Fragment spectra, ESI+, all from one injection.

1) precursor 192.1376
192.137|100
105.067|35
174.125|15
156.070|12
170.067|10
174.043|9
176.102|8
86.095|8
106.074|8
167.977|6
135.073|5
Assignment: Likely formula C12H17NO ([M+H]+, ion C12H18NO+). RT 126 s.

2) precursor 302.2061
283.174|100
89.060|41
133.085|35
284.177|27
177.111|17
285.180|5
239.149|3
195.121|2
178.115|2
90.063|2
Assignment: Reads as magnesium adduct ion (MgC16H31O2Na+). RT 130 s.

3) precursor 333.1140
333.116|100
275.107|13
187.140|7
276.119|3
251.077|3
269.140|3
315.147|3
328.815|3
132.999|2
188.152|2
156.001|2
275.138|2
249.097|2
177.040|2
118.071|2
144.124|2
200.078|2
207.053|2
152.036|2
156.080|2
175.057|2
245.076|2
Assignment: Not annotated. RT 132 s.

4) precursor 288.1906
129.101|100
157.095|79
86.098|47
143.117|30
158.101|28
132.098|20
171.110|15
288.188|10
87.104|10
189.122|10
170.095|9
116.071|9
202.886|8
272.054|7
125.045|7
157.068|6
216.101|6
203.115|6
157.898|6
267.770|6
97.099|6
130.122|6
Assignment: Best ion formula, uncertain: C13H26N3O4+. This scan alone may not settle the call. RT 144 s.

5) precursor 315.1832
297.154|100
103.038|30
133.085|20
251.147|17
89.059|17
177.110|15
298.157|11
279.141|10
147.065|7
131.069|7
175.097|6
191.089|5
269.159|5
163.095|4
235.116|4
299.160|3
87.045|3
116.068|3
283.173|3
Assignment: Reads as magnesium adduct ion (MgC15H31O3S+). RT 129 s.

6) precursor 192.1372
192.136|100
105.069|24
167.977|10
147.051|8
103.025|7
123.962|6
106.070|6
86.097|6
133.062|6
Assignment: Likely formula C12H17NO ([M+H]+, ion C12H18NO+). RT 127 s.

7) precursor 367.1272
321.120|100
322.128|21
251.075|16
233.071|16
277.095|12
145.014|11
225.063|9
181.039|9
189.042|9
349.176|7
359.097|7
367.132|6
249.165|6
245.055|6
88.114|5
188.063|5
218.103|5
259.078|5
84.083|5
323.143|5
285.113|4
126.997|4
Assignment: Best ion formula, uncertain: C20H19N2O5+. RT 129 s.
Assigned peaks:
  233.071: C15H9N2O+
  245.055: C12H9N2O4+
  277.095: C17H13N2O2+
  321.120: C19H17N2O3+
  322.128: C19H18N2O3+•

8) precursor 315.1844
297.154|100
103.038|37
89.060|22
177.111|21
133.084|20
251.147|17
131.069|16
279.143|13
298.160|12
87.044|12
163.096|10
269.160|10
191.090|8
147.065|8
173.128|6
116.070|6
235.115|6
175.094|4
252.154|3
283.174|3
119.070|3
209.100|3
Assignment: Reads as magnesium adduct ion (MgC15H31O3S+). RT 132 s.

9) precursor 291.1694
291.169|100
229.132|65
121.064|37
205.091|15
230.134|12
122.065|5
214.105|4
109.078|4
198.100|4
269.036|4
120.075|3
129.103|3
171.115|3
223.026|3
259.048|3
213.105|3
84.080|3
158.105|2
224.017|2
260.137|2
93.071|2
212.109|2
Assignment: Best ion formula, uncertain: C16H23N2O3+. Another ion of the same compound would help confirm this. RT 147 s.
Assigned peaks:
  84.080: C5H10N+
  121.064: C8H9O+
  129.103: C6H13N2O+
  171.115: C13H15+
  229.132: C14H17N2O+
  291.169: C16H23N2O3+ precursor

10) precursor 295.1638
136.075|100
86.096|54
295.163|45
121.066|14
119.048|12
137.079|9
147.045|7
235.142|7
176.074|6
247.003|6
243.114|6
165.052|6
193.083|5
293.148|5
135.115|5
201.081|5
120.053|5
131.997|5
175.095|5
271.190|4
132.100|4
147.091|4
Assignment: [M+H]+ of C15H22N2O4; a weak lead is Ile-Tyr, CCC(C)C(N)C(=O)NC(Cc1ccc(O)cc1)C(=O)O or something close to it. RT 138 s.
Structure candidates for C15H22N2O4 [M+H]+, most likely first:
  H-Leu-Tyr-OH, CC(C)CC(N)C(=O)NC(Cc1ccc(O)cc1)C(=O)O: 30%
  Ile-Tyr, CCC(C)C(N)C(=O)NC(Cc1ccc(O)cc1)C(=O)O: 6%
  H-Tyr-Leu-OH, CC(C)CC(NC(=O)C(N)Cc1ccc(O)cc1)C(=O)O: 6%
  not listed: 58%
Assigned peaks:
  86.096: C5H12N+
  119.048: C8H7O+
  132.100: C6H14NO2+
  135.115: C10H15+
  136.075: C8H10NO+
  147.091: C9H11N2+
  175.095: C8H15O4+
  235.142: C13H19N2O2+
  295.163: C15H23N2O4+ precursor

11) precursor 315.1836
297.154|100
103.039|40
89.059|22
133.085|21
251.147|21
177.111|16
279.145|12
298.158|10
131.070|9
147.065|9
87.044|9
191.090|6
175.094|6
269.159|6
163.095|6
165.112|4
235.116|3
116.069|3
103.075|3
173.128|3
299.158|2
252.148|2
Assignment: Reads as magnesium adduct ion (MgC15H31O3S+). RT 131 s.

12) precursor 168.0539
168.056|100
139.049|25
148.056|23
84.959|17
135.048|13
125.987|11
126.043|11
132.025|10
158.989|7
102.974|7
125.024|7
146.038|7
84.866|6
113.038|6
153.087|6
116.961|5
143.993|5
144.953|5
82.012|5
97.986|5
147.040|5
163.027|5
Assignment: Mass differences fit C2H2O to 126.043. Fragments with one fitting formula: 125.024 C6H5O3+, 113.038 C9H5+. RT 128 s.

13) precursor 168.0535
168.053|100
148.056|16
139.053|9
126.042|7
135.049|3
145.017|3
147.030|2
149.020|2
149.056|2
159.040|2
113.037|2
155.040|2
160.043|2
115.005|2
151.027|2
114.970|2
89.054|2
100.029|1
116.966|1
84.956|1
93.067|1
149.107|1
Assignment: Mass differences fit NH3 to 151.027, C2H2O to 126.042. RT 130 s.

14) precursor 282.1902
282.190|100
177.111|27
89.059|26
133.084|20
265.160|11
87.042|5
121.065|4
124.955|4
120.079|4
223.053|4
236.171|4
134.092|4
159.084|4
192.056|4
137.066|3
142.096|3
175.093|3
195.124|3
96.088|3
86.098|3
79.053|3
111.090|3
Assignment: Composition C12H28NO6+; not identified further. This scan alone may not settle the call. RT 144 s.

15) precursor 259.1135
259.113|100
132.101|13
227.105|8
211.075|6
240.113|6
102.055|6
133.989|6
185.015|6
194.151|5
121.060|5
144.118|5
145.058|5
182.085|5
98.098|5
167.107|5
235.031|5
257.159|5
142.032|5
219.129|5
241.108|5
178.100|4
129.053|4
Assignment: Unknown. RT 136 s.

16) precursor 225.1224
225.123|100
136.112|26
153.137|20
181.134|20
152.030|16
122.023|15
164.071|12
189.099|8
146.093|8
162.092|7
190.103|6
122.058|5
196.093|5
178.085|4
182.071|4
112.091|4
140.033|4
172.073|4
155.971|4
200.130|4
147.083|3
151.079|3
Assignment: Likely formula C11H16N2O3 ([M+H]+, ion C11H17N2O3+). RT 143 s.

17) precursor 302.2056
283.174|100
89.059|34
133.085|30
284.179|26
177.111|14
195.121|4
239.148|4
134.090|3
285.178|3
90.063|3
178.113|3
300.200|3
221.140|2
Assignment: Reads as magnesium adduct ion (MgC16H31O2Na+). RT 128 s.

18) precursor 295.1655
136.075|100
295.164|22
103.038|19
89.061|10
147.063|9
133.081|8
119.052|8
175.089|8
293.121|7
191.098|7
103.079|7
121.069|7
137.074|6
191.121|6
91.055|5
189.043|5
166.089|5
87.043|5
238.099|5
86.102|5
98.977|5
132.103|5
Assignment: [M+H]+ of C15H22N2O4; a weak lead is H-Tyr-Ile-OH, CCC(C)C(NC(=O)C(N)Cc1ccc(O)cc1)C(=O)O or something close to it. Likely class: Carboxylic acids and derivatives. RT 127 s.
Assigned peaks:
  87.043: C4H7O2+
  103.038: C4H7O3+
  136.075: C8H10NO+
  147.063: C6H11O4+
  295.164: C15H23N2O4+ precursor

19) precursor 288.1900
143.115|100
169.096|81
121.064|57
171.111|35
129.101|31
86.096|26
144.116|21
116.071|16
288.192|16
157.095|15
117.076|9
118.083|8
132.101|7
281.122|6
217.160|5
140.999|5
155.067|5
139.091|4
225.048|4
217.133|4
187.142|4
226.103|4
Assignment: Likely formula C13H25N3O4 ([M+H]+, ion C13H26N3O4+). RT 136 s.
Structure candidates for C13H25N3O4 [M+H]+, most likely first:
  Gly-Ile-Val, CCC(C)C(NC(=O)CN)C(=O)NC(C(=O)O)C(C)C: 14%
  Leu-Gly-Val, CC(C)CC(N)C(=O)NCC(=O)NC(C(=O)O)C(C)C: 13%
  Gly-Leu-Val, CC(C)CC(NC(=O)CN)C(=O)NC(C(=O)O)C(C)C: 8%
  not listed: 65%
Assigned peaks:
  86.096: C5H12N+
  116.071: C5H10NO2+
  121.064: C8H9O+
  129.101: C6H13N2O+
  132.101: C6H14NO2+
  169.096: C8H13N2O2+
  171.111: C8H15N2O2+
  217.133: C13H17N2O+
  288.192: C13H26N3O4+ precursor

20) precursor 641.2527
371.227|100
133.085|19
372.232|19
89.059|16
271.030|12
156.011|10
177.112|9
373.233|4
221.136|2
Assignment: Fragments with one fitting formula: 89.059 C4H9O2+. Commonly read as 89.059 (polyethylene glycol unit), though other structures fit. Candidate ion formulas, none certain: C29H41N2O14+ 0.11. RT 149 s.

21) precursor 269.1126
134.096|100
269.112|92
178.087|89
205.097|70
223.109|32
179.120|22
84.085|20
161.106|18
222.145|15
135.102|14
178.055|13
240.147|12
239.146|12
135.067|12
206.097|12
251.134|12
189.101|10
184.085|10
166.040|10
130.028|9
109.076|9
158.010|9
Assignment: Likely formula C12H16N2O5 ([M+H]+, ion C12H17N2O5+). RT 134 s.

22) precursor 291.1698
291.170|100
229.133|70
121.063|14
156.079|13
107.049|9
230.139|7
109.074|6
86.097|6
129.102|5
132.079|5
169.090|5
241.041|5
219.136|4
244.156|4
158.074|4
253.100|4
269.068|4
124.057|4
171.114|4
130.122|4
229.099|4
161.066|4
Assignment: Best ion formula, uncertain: C16H23N2O3+. RT 146 s.
Structure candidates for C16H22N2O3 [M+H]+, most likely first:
  3-hydroxy-3-(2-hydroxypropyl)-1-piperidin-4-ylindol-2-one, CC(O)CC1(O)C(=O)N(C2CCNCC2)c2ccccc21: 19%
  not listed: 81%
Assigned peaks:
  86.097: C5H12N+
  107.049: C7H7O+
  109.074: C6H9N2+
  121.063: C8H9O+
  129.102: C6H13N2O+
  130.122: C7H16NO+
  156.079: C11H10N+
  219.136: C14H19O2+
  229.133: C14H17N2O+
  291.170: C16H23N2O3+ precursor

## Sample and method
Species: Homo sapiens
MS platform: maXis impact HD
Method: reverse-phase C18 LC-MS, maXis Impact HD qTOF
Extract: 90% ethanol-water
Material: stool (fecal swab)
Project: American Gut Phase 1 - Metabolomics
